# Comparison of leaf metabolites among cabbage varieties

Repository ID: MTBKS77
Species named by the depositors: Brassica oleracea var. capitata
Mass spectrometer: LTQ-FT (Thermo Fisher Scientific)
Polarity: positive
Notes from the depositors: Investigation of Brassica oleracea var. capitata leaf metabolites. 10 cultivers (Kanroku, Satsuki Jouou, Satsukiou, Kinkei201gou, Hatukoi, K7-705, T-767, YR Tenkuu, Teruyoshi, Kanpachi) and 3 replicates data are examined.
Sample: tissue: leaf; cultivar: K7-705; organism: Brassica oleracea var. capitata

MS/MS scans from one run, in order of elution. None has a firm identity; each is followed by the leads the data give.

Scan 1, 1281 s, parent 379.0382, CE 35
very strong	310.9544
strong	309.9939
Likely inorganic or metal-containing ion. This scan alone may not settle the call. Estimated probability 0.78.

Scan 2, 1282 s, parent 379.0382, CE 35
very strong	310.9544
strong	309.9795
Likely inorganic or metal-containing ion. This scan alone may not settle the call. Estimated probability 0.78.

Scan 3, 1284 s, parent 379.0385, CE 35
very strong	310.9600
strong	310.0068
Likely inorganic or metal-containing ion. This scan alone may not settle the call. Estimated probability 0.78.

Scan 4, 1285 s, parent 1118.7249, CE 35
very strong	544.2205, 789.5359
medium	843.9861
Tentative composition C60H96N9O11+. This ion alone may not settle the call. Some main peaks are unassigned, so the spectrum may be mixed.

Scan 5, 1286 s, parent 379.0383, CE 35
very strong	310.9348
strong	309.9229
Likely inorganic or metal-containing ion. This scan alone may not settle the call. Estimated probability 0.78.

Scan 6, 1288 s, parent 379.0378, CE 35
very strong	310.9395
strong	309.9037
Likely inorganic or metal-containing ion. This scan alone may not settle the call. Estimated probability 0.78.

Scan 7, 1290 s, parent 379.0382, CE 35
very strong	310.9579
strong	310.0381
Likely inorganic or metal-containing ion. This scan alone may not settle the call. Estimated probability 0.78.

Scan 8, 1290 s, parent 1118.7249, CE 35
very strong	435.1743, 531.4738
strong	891.4648 [C45H63N8O11+]
Tentative composition C60H96N9O11+. This ion alone may not settle the call. Estimated probability 0.75.

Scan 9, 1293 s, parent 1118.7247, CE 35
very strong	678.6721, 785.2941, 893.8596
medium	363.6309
Tentative composition C60H96N9O11+. This ion alone may not settle the call. Some main peaks are unassigned, so the spectrum may be mixed.

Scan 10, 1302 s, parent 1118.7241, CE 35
very strong	893.6262
strong	519.1672, 638.4017, 648.4155, 764.3989, 894.4283, 1102.4048
medium	361.2291, 570.3894, 876.4886 [C46H66N7O10+], 957.2684, 1054.1750, 1073.0129, 1082.0957
Tentative composition C60H96N9O11+. This ion alone may not settle the call. Estimated probability 0.68.

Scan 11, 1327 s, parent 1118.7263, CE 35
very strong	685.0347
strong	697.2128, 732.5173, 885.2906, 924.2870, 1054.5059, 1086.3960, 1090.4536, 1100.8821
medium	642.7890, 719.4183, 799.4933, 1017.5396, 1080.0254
Tentative composition C60H96N9O11+. This ion alone may not settle the call. Some main peaks are unassigned, so the spectrum may be mixed.

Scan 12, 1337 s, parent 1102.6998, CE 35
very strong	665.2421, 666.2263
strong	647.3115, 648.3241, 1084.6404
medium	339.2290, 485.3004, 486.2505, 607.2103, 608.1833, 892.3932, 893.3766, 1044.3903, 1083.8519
[M+H]+ of C60H92N8O11; a weak lead is Aureobasidin A, CCC(C)C1NC(=O)C2CCCN2C(=O)C(Cc2ccccc2)N(C)C(=O)C(Cc2ccccc2)NC(=O)C(C(C)C)N(C)C(=O)C(C(C)CC)OC(=O)C(C(C)(C)O)N(C)C(=O)C(CC(C)C)NC(=O)C(C(C)C)N(C)C1=O or something close to it. The selected precursor is its M+1 isotope peak. Estimated probability 0.52.

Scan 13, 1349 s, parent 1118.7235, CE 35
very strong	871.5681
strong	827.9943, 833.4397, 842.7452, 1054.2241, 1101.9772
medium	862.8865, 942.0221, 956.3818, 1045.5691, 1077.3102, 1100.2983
Tentative composition C60H96N9O11+. This ion alone may not settle the call. Estimated probability 0.72.

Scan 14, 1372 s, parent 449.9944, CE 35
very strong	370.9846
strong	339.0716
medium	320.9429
Likely inorganic or metal-containing ion. Estimated probability 0.65.

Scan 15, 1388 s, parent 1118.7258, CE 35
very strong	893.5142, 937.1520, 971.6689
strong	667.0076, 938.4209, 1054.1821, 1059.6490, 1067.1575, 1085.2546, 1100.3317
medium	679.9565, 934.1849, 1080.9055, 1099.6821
Tentative composition C60H96N9O11+. This ion alone may not settle the call. Some main peaks are unassigned, so the spectrum may be mixed.
